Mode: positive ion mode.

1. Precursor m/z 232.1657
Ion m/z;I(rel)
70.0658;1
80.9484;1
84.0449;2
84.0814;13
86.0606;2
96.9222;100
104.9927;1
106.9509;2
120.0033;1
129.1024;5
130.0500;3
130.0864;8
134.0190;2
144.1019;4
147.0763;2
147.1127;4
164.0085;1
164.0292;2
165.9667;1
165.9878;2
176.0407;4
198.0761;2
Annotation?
Best ion formula, uncertain: C10H22N3O3+. Another ion of the same compound would help confirm this. Some main peaks are unassigned, so the spectrum may be mixed. Observed at 0.2 min.

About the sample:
Source: Homo sapiens
Mass spectrometer: Q Exactive
Study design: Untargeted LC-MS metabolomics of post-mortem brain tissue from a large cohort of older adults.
Sample metadata: material: brain tissue
Study: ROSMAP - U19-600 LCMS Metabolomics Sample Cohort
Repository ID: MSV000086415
